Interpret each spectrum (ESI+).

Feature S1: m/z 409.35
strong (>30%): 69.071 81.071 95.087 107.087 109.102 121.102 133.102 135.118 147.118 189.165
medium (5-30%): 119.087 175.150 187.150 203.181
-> By mass alone: 119.087 C9H11+, 109.102 C8H13+, 107.087 C8H11+, 95.087 C7H11+. Retention time: 472 s.

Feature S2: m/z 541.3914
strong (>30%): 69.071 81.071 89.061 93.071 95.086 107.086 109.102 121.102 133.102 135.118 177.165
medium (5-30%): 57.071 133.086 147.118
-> By mass alone: 109.102 C8H13+, 107.086 C8H11+, 95.086 C7H11+, 93.071 C7H9+, 89.061 C4H9O2+, 81.071 C6H9+, 69.071 C5H9+, 57.071 C4H9+. Often a marker: 89.061 (polyethylene glycol unit); isomers are possible. Retention time: 458 s.

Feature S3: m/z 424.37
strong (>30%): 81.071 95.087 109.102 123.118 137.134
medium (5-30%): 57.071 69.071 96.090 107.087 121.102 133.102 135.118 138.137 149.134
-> By mass alone: 137.134 C10H17+, 109.102 C8H13+, 107.087 C8H11+, 95.087 C7H11+. Retention time: 472 s.

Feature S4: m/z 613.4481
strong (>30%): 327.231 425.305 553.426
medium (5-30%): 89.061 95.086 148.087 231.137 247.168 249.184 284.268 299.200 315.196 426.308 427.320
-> By mass alone: 148.087 C8H10N3+, 95.086 C7H11+, 89.061 C4H9O2+. Retention time: 471 s.

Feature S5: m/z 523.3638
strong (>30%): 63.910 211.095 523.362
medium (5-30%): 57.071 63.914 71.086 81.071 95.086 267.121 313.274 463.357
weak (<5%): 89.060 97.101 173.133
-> By mass alone: 173.133 C13H17+, 97.101 C7H13+, 95.086 C7H11+, 89.060 C4H9O2+, 81.071 C6H9+, 71.086 C5H11+, 57.071 C4H9+. Retention time: 471 s.

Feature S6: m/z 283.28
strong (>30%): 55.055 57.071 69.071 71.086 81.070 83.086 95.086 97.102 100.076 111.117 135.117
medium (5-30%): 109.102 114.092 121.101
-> By mass alone: 83.086 C6H11+, 81.070 C6H9+, 71.086 C5H11+, 69.071 C5H9+, 57.071 C4H9+, 55.055 C4H7+. Retention time: 461 s.

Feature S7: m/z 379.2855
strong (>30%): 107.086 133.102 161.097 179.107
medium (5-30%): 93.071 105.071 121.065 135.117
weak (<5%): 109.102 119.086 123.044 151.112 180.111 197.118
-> By mass alone: 121.065 C8H9O+, 107.086 C8H11+, 105.071 C8H9+, 93.071 C7H9+. Retention time: 463 s.

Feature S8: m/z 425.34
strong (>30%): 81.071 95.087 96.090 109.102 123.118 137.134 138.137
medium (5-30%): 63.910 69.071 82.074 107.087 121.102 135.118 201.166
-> By mass alone: 137.134 C10H17+, 109.102 C8H13+, 107.087 C8H11+. Retention time: 472 s.

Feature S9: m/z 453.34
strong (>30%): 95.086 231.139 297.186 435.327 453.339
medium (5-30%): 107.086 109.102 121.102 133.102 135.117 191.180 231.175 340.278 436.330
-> By mass alone: 109.102 C8H13+, 107.086 C8H11+, 95.086 C7H11+. Retention time: 462 s.

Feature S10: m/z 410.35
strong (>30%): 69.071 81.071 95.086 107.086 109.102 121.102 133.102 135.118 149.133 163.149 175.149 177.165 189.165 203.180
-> Best ion formula, uncertain: C29H45O+. The selected precursor is its M+1 isotope peak. (p = 0.85). Retention time: 460 s.

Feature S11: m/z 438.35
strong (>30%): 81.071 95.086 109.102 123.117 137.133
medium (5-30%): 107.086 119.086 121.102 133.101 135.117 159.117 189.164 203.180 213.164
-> By mass alone: 159.117 C12H15+, 137.133 C10H17+, 119.086 C9H11+, 109.102 C8H13+, 107.086 C8H11+, 95.086 C7H11+, 81.071 C6H9+. Retention time: 461 s.

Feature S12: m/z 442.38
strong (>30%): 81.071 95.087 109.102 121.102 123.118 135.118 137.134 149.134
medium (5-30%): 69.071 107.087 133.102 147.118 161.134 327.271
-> By mass alone: 137.134 C10H17+, 109.102 C8H13+, 107.087 C8H11+. Retention time: 470 s.

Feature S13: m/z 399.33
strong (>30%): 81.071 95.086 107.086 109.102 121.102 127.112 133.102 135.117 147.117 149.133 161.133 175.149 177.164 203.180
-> By mass alone: 161.133 C12H17+, 109.102 C8H13+, 107.086 C8H11+, 95.086 C7H11+, 81.071 C6H9+. Retention time: 456 s.

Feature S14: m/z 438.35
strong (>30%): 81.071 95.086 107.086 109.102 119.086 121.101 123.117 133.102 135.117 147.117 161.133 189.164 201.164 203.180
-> By mass alone: 161.133 C12H17+, 119.086 C9H11+, 109.102 C8H13+, 107.086 C8H11+, 95.086 C7H11+, 81.071 C6H9+. Retention time: 457 s.

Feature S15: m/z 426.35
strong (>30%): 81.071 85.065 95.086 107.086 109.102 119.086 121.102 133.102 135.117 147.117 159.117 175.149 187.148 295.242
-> By mass alone: 159.117 C12H15+, 119.086 C9H11+, 109.102 C8H13+, 107.086 C8H11+, 95.086 C7H11+, 85.065 C5H9O+, 81.071 C6H9+. Retention time: 466 s.

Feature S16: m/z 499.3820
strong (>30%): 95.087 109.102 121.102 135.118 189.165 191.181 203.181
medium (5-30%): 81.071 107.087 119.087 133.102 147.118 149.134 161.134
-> By mass alone: 161.134 C12H17+, 119.087 C9H11+, 107.087 C8H11+. Retention time: 460 s.

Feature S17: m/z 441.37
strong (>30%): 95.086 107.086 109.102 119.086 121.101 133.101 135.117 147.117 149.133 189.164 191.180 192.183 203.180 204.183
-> By mass alone: 119.086 C9H11+, 109.102 C8H13+, 107.086 C8H11+, 95.086 C7H11+. Retention time: 464 s.

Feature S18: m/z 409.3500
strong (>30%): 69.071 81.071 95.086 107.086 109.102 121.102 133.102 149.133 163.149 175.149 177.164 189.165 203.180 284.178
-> By mass alone: 163.149 C12H19+, 109.102 C8H13+, 107.086 C8H11+, 95.086 C7H11+, 81.071 C6H9+, 69.071 C5H9+. Retention time: 460 s.

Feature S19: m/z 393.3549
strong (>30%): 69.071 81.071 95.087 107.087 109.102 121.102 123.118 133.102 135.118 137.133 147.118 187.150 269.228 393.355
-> By mass alone: 137.133 C10H17+, 109.102 C8H13+, 107.087 C8H11+, 95.087 C7H11+, 81.071 C6H9+, 69.071 C5H9+. Retention time: 459 s.

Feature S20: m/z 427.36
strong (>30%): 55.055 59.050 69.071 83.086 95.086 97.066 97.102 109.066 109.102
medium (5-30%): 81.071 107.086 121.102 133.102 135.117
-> By mass alone: 109.102 C8H13+, 109.066 C7H9O+, 107.086 C8H11+, 97.102 C7H13+, 97.066 C6H9O+, 95.086 C7H11+, 83.086 C6H11+, 81.071 C6H9+, 69.071 C5H9+, 59.050 C3H7O+, 55.055 C4H7+. Retention time: 465 s.

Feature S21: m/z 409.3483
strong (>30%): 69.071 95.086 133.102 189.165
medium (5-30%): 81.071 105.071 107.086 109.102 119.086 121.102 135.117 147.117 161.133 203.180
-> By mass alone: 161.133 C12H17+, 119.086 C9H11+, 109.102 C8H13+, 107.086 C8H11+, 105.071 C8H9+, 95.086 C7H11+, 81.071 C6H9+, 69.071 C5H9+. Retention time: 468 s.

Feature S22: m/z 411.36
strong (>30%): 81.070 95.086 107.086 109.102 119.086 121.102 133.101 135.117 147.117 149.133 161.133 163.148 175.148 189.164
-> By mass alone: 163.148 C12H19+, 161.133 C12H17+, 119.086 C9H11+, 109.102 C8H13+, 107.086 C8H11+, 95.086 C7H11+, 81.070 C6H9+. Retention time: 461 s.

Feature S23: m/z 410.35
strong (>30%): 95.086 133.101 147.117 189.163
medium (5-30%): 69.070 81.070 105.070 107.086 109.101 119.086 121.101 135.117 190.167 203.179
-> Ion formula C29H45O+; adduct and structure open. The selected precursor is its M+1 isotope peak. (p = 0.91). Retention time: 469 s.

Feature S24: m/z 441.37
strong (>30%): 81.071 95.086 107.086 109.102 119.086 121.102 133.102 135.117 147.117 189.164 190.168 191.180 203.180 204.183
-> By mass alone: 119.086 C9H11+, 109.102 C8H13+, 107.086 C8H11+, 95.086 C7H11+, 81.071 C6H9+. Retention time: 468 s.

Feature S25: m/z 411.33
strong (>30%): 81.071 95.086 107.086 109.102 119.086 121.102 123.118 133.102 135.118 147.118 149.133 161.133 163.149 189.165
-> By mass alone: 163.149 C12H19+, 161.133 C12H17+, 119.086 C9H11+, 109.102 C8H13+, 107.086 C8H11+, 95.086 C7H11+, 81.071 C6H9+. Retention time: 462 s.

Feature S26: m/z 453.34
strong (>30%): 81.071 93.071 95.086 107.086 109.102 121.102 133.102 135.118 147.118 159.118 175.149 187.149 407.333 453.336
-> By mass alone: 159.118 C12H15+, 109.102 C8H13+, 107.086 C8H11+, 95.086 C7H11+, 93.071 C7H9+, 81.071 C6H9+. Retention time: 458 s.

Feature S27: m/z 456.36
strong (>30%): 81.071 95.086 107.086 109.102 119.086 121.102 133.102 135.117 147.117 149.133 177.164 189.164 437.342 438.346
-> By mass alone: 119.086 C9H11+, 109.102 C8H13+, 107.086 C8H11+, 95.086 C7H11+, 81.071 C6H9+. Retention time: 467 s.

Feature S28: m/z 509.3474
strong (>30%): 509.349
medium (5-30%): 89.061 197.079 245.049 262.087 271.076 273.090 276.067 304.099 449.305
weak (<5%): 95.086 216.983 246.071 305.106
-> By mass alone: 95.086 C7H11+, 89.061 C4H9O2+. Often a marker: 89.061 (polyethylene glycol unit); isomers are possible. Retention time: 464 s.

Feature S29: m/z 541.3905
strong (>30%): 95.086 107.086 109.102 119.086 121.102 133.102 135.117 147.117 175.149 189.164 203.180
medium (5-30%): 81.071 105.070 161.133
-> By mass alone: 161.133 C12H17+, 119.086 C9H11+, 109.102 C8H13+, 107.086 C8H11+, 105.070 C8H9+, 95.086 C7H11+, 81.071 C6H9+. Retention time: 468 s.

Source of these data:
Sample origin: Euphorbiaceae
Instrument: Q-Exactive Plus
Preparation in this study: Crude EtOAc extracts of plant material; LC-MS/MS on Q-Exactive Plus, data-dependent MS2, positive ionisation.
Method: Q-Exactive Plus, ddMS2, positive mode
Extract: ethyl acetate
Material: plant crude extract
Setting: New Caledonia
Title: New Caledonian Euphorbiaceae part2
Accession: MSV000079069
